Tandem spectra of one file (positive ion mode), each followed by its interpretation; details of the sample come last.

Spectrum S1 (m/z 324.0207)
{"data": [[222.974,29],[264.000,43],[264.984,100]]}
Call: Likely inorganic or metal-containing ion. This scan alone may not settle the call. RT 86.4 min.

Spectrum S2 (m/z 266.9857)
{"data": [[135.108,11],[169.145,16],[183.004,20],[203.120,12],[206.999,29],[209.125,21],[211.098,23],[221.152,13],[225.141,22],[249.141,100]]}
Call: Likely inorganic or metal-containing ion. This scan alone may not settle the call. RT 83.2 min.

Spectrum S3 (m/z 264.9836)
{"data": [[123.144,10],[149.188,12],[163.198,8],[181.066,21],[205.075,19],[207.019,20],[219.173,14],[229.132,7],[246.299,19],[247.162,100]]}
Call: Likely inorganic or metal-containing ion. This scan alone may not settle the call. RT 84.6 min.

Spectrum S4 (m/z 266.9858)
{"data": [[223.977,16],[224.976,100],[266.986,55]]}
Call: Likely inorganic or metal-containing ion. RT 82.2 min.

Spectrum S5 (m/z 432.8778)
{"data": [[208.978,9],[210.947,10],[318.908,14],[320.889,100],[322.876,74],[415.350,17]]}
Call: Likely inorganic or metal-containing ion. RT 83.7 min.

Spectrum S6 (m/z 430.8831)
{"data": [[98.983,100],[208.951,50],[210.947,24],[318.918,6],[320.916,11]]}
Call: Likely inorganic or metal-containing ion. RT 85.7 min.

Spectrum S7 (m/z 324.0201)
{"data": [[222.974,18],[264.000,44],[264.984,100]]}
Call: Not annotated. RT 82.9 min.

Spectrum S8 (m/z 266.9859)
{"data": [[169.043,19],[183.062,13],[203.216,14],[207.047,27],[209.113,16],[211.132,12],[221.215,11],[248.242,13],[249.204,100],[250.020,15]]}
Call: Likely inorganic or metal-containing ion. This scan alone may not settle the call. RT 84.3 min.

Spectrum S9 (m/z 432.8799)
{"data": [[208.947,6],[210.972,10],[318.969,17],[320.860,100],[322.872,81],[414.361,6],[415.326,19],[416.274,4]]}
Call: Likely inorganic or metal-containing ion. This scan alone may not settle the call. RT 85.9 min.

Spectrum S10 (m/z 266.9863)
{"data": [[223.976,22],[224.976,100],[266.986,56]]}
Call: Likely inorganic or metal-containing ion. RT 86.4 min.

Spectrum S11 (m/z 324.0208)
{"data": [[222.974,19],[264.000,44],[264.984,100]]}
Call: Neutral losses: C2H4O2 to 264.000. Formula candidates: C10H14NO7S2+ (score 0.28, explains 100%). RT 85.2 min.

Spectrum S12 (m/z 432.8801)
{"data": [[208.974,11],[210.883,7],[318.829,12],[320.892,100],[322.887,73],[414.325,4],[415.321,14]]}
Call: Likely inorganic or metal-containing ion. This scan alone may not settle the call. RT 82.7 min.

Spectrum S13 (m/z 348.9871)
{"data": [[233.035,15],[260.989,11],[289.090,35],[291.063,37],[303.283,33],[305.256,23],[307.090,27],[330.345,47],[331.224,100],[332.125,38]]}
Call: Likely inorganic or metal-containing ion. This scan alone may not settle the call. RT 82.5 min.

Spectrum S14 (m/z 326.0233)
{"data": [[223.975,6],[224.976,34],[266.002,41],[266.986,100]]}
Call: Likely inorganic or metal-containing ion. RT 86.6 min.

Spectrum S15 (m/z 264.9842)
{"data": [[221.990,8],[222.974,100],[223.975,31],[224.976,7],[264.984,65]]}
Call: Likely inorganic or metal-containing ion. RT 85.7 min.

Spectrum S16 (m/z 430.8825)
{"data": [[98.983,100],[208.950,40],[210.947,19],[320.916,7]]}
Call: Likely inorganic or metal-containing ion. RT 86.7 min.

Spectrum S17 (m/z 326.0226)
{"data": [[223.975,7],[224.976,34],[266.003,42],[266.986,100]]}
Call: Likely inorganic or metal-containing ion. RT 84.5 min.

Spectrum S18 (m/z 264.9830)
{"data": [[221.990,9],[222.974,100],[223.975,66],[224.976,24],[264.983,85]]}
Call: Likely inorganic or metal-containing ion. RT 83.6 min.

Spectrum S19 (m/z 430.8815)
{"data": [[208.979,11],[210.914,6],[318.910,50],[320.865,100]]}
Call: Likely inorganic or metal-containing ion. RT 83.6 min.

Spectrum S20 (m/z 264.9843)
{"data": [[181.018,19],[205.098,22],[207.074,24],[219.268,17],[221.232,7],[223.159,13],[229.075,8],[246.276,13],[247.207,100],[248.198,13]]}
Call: Likely inorganic or metal-containing ion. This scan alone may not settle the call. RT 82.5 min.

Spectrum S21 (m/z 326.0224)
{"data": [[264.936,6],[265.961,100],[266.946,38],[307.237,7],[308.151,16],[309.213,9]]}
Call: Likely inorganic or metal-containing ion. This scan alone may not settle the call. RT 82.4 min.

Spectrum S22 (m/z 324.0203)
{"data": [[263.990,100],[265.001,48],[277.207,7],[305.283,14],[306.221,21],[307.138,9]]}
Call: Likely inorganic or metal-containing ion. This scan alone may not settle the call. RT 84.1 min.

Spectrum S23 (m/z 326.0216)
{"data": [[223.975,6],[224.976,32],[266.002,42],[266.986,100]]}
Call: Likely inorganic or metal-containing ion. RT 83.4 min.

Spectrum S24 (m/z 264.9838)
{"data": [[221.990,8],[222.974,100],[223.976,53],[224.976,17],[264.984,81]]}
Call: Likely inorganic or metal-containing ion. RT 86.7 min.

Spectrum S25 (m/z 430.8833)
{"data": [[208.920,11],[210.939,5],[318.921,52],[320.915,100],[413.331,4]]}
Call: Likely inorganic or metal-containing ion. This scan alone may not settle the call. RT 82.5 min.

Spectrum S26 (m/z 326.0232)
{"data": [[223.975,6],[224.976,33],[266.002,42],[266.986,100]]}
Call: Likely inorganic or metal-containing ion. RT 85.5 min.

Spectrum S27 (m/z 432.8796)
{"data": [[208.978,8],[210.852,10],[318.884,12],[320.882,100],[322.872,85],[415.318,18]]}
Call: Likely inorganic or metal-containing ion. This scan alone may not settle the call. RT 81.7 min.

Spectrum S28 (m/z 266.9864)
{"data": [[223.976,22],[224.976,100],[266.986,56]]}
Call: Likely inorganic or metal-containing ion. RT 85.3 min.

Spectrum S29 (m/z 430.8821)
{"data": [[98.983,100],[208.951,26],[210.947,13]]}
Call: Likely inorganic or metal-containing ion. RT 84.6 min.

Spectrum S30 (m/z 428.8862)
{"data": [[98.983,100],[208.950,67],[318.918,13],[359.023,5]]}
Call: Likely inorganic or metal-containing ion. RT 86.2 min.

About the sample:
Species: Homo sapiens
MS platform: LTQ Orbitrap Velos
Treatment: mock infection
Strain: Calu-3
Time: 24 h
Extract: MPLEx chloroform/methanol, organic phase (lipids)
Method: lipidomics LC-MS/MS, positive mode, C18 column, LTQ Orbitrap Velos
Material: cultured lung cells, lipid extract
Data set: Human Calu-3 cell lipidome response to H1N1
